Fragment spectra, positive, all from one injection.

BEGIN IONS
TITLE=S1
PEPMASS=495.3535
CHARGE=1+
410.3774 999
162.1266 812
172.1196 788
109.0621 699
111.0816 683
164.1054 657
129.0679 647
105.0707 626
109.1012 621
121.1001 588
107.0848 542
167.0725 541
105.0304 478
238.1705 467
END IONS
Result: Small ions: 109.1012 C8H13+, 105.0707 C8H9+. tR 806 s.

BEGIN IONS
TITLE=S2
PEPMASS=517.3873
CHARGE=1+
133.1004 999
173.1323 390 C13H17+
147.1161 360 C11H15+
159.1103 350
105.0698 338 C8H9+
109.0614 318
187.1514 288
225.1590 271
121.0994 229
100.0746 224
108.0878 211
125.0960 210 C8H13O+
109.1012 207 C8H13+
203.1416 202 C14H19O+
END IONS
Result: Best ion formula, uncertain: C32H53O5+. Confidence 0.79. tR 807 s.

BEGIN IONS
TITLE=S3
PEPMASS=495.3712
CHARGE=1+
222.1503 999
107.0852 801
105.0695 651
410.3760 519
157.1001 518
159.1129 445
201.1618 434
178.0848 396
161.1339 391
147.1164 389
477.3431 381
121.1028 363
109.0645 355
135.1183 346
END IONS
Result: Small ions: 147.1164 C11H15+, 107.0852 C8H11+, 105.0695 C8H9+. tR 807 s.

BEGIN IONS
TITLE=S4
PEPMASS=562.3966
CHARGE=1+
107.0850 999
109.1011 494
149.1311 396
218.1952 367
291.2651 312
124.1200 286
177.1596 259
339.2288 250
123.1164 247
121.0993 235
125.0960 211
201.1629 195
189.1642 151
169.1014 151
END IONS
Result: Small ions: 169.1014 C13H13+, 123.1164 C9H15+, 109.1011 C8H13+, 107.0850 C8H11+. tR 807 s.

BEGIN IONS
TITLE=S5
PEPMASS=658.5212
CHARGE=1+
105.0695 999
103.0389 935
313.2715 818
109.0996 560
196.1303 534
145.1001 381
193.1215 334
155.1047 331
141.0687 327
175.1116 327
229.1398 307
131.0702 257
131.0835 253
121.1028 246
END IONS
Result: Small ions: 105.0695 C8H9+, 103.0389 C4H7O3+. tR 808 s.

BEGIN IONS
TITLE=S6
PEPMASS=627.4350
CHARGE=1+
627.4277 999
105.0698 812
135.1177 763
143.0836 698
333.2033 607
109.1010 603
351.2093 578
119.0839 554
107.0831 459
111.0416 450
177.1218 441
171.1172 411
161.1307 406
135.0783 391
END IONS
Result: Small ions: 171.1172 C13H15+, 135.1177 C10H15+, 109.1010 C8H13+, 105.0698 C8H9+. tR 809 s.

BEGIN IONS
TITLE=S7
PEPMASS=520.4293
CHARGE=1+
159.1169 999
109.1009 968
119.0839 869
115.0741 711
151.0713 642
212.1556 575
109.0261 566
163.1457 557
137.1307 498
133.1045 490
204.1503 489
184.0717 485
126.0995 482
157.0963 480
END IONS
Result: Small ions: 159.1169 C12H15+, 109.1009 C8H13+. tR 809 s.

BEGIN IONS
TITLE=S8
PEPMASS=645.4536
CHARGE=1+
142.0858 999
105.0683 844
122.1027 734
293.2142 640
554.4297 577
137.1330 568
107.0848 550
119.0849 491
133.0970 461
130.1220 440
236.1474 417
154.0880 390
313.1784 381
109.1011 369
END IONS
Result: Small ions: 137.1330 C10H17+, 119.0849 C9H11+, 109.1011 C8H13+. tR 809 s.

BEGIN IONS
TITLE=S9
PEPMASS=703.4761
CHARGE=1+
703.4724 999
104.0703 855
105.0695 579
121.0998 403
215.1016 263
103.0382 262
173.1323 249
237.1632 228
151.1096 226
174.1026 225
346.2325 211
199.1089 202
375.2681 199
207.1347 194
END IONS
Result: Small ions: 173.1323 C13H17+, 105.0695 C8H9+, 104.0703 C4H10NO2+, 103.0382 C4H7O3+. tR 811 s.

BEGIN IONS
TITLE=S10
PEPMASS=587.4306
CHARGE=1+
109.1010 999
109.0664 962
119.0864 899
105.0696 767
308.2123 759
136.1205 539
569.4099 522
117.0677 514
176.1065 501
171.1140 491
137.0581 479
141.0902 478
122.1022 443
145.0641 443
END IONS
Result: Small ions: 109.1010 C8H13+, 105.0696 C8H9+. tR 811 s.

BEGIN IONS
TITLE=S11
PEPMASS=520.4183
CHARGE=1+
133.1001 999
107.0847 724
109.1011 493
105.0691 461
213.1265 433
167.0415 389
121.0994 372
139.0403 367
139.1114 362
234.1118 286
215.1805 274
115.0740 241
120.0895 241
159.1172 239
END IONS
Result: Small ions: 159.1172 C12H15+, 109.1011 C8H13+. Formula candidates: C28H58NO7+, score 0.41. tR 811 s.

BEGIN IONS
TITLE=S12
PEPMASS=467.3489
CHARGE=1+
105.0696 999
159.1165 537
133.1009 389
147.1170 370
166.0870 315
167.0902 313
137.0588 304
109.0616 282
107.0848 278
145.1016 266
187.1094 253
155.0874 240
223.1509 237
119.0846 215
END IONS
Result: Small ions: 159.1165 C12H15+, 147.1170 C11H15+, 145.1016 C11H13+, 105.0696 C8H9+. tR 812 s.

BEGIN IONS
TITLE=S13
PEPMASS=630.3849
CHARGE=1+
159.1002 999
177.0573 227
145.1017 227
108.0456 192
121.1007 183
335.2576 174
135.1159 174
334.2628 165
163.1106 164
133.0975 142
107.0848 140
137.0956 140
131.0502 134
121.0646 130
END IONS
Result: Small ions: 145.1017 C11H13+. tR 813 s.

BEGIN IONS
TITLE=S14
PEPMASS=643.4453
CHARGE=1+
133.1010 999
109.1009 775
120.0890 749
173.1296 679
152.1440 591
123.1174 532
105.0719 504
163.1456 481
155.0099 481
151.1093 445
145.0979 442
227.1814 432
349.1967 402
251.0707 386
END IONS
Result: Small ions: 152.1440 C10H18N+, 123.1174 C9H15+, 109.1009 C8H13+. tR 813 s.

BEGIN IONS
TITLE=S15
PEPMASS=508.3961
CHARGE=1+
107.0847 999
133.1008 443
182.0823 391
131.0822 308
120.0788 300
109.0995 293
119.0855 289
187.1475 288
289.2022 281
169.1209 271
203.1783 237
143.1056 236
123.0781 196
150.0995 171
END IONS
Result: Small ions: 119.0855 C9H11+. tR 813 s.

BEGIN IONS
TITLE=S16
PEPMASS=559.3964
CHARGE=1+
457.3618 999 C28H50NaO3+ loss of C4H6O3
161.1297 306
109.1012 253 C8H13+
209.0747 232
177.1033 223
125.0187 222
133.1005 217
181.1012 178 C14H13+
151.0710 160 C7H12NaO2+
173.0969 153 C12H13O+
254.2800 151
347.2608 149
187.1475 148 C14H19+
132.0486 141
END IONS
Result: Best ion formula, uncertain: C32H56NaO6+. This ion alone may not settle the call. Confidence 0.78. tR 814 s.

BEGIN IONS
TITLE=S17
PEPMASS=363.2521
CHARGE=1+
107.0849 999 C8H11+
149.0583 959 C9H9O2+
175.0163 942
109.1011 836 C8H13+
163.0751 813 C10H11O2+
119.0854 628 C9H11+
251.0457 474
151.0753 460 C9H11O2+
187.0249 426
152.0627 406
155.0831 354
149.0974 324
121.1011 302
123.0793 255 C8H11O+
END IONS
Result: Best ion formula, uncertain: C22H35O4+. Confidence 0.66. tR 814 s.

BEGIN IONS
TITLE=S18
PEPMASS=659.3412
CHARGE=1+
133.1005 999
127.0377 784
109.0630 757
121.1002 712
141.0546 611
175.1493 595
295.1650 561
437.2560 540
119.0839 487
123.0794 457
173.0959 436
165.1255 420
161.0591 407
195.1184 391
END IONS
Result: No annotation. tR 815 s.

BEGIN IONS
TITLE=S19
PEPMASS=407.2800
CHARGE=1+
149.0225 999 C8H5O3+
157.1012 363 C12H13+
109.1014 354 C8H13+
121.0994 316
129.0676 227
119.0839 193 C9H11+
133.0614 189
145.0988 183
105.0671 160
237.1047 155
160.0863 154
121.0305 152
133.1005 118
117.0703 113 C9H9+
END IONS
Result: Best ion formula, uncertain: C24H39O5+. Confidence 0.82. tR 815 s.

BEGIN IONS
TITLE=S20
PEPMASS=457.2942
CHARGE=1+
179.1059 999 C11H15O2+
105.0697 716 C8H9+
109.1012 678 C8H13+
161.0952 648 C11H13O+
147.1158 629 C11H15+
133.1011 562
145.0999 501 C11H13+
107.0854 475 C8H11+
135.1162 461 C10H15+
119.0842 418 C9H11+
123.0807 410 C8H11O+
137.0579 410 C8H9O2+
111.0781 408
109.0652 404 C7H9O+
END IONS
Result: Best ion formula, uncertain: C28H41O5+. Confidence 0.59. tR 815 s.

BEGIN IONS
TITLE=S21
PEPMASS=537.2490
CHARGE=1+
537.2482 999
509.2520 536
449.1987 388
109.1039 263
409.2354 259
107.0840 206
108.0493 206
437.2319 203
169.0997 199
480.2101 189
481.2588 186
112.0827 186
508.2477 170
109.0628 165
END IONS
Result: Losses from the precursor: CO to 509.2520. tR 816 s.

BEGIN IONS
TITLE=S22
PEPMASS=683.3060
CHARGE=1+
605.2740 999 C36H37N4O5+ loss of C2H6O3
683.3027 928 C38H43N4O8+ precursor
665.2968 446 C38H41N4O7+ loss of H2O
633.2686 410 C37H37N4O6+ loss of CH6O2
147.1162 190 C11H15+
651.2813 190 C37H39N4O7+ loss of CH4O
443.2957 184 C31H39O2+
503.2453 152
553.2832 149 C33H37N4O4+ loss of C5H6O4
173.0962 144 C12H13O+
133.1003 136
504.3354 125 C35H42N3+ loss of C3HNO8
161.1319 121 C12H17+
476.2107 121
END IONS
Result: Best ion formula, uncertain: C38H43N4O8+. Confidence 0.68. tR 816 s.
Chance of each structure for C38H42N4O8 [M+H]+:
- CCC1=C(C)c2cc3[nH]c(cc4[nH]c(cc5nc(cc1n2)C(CC)=C5C)c(C)c4C(CC(=O)O)C(=O)OC)c(C(CC(=O)O)C(=O)OC)c3C, p=0.20
- COC(=O)CCc1c(CC(=O)OC)c2cc3nc(cc4nc(cc5[nH]c(cc1[nH]2)c(CCC(=O)OC)c5CC(=O)OC)C(C)=C4C)C(C)=C3C, p=0.03
- other, p=0.77

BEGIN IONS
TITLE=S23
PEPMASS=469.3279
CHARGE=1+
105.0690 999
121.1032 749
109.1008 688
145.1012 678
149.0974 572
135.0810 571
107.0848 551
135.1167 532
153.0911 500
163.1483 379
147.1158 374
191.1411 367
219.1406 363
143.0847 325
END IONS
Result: Small ions: 163.1483 C12H19+, 145.1012 C11H13+, 135.1167 C10H15+, 135.0810 C9H11O+, 109.1008 C8H13+. tR 817 s.

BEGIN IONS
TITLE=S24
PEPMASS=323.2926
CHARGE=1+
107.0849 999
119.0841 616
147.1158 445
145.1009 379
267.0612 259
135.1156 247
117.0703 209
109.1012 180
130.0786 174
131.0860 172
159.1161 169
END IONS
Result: Formula candidates: C21H39O2+, score 0.57. Top candidate: [M+H]+ of C21H38O2. Under C21H39O2+: fragments: 159.1161 C12H15+, 147.1158 C11H15+, 145.1009 C11H13+, 135.1156 C10H15+, 131.0860 C10H11+, 119.0841 C9H11+, 117.0703 C9H9+, 109.1012 C8H13+, 107.0849 C8H11+. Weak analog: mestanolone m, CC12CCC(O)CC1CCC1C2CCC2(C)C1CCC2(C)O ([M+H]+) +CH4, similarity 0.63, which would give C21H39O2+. tR 818 s.

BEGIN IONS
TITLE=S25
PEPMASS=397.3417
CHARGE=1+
115.0870 999 C5H11N2O+
133.1005 322
147.0446 180 C9H7O2+
145.1017 174 C11H13+
121.0628 143
129.0679 141
210.0807 136
101.0447 127
251.1803 111
119.0876 104
130.0746 99
113.0791 88
157.1002 84 C12H13+
107.0848 82 C8H11+
END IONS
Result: Best ion formula, uncertain: C23H45N2O3+. Confidence 0.57. tR 818 s.

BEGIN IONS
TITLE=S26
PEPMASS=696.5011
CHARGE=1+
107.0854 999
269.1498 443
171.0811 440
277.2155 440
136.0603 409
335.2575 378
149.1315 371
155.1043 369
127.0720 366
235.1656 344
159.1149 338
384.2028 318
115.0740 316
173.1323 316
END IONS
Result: Small ions: 173.1323 C13H17+, 107.0854 C8H11+. tR 819 s.

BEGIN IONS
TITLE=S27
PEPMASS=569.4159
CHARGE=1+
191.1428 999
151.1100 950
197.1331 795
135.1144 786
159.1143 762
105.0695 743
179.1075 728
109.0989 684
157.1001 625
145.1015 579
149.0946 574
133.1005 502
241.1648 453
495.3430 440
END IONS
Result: Small ions: 145.1015 C11H13+, 105.0695 C8H9+. tR 820 s.

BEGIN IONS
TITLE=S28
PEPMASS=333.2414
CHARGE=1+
107.0850 999 C8H11+
141.0697 403 C11H9+ loss of C10H24O3
105.0718 266
143.0847 264 C11H11+ loss of C10H22O3
123.0436 242 C7H7O2+
146.9900 198
176.1117 189
103.0523 184
113.9751 158
145.1015 155 C11H13+ loss of C10H20O3
157.0961 144
101.0372 143 C8H5+
155.0831 135
137.9985 132
END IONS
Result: Best ion formula, uncertain: C21H33O3+. Confidence 0.89. tR 820 s.
Chance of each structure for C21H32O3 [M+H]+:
- Alfaxalone, CC(=O)C1CCC2C3CCC4CC(O)CCC4(C)C3C(=O)CC12C, p=0.09
- oxymetholone, CC12CC(=CO)C(=O)CC1CCC1C2CCC2(C)C1CCC2(C)O, p=0.06
- CC=C1C(=O)CC2C3CCC4CC(O)C(O)CC4(C)C3CCC12C, p=0.04
- other, p=0.81

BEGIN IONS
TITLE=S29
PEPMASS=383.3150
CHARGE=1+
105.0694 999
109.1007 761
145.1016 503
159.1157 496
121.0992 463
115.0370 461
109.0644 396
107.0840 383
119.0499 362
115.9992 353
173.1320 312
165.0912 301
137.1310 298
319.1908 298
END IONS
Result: Small ions: 173.1320 C13H17+, 145.1016 C11H13+, 109.1007 C8H13+, 105.0694 C8H9+. tR 820 s.

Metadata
Organism or sample type: Oldenlandia diffusa
MS platform: 6545 Q-TOF LC/MS
Study design: Herbal medicine extract of Oldenlandia diffusa (BHSSC) was prepared with 50% ethanol and profiled by LC-Q-TOF in positive ion mode. Five replicate data-dependent acquisition runs are provided with no comparison groups.
Preparation in this study: 50% ethanol extract; LC-Q-TOF (Agilent 6545), positive ion mode, data-dependent acquisition.
Material: herbal medicine (traditional Chinese medicine) extract
Extract: 50% ethanol
Dataset: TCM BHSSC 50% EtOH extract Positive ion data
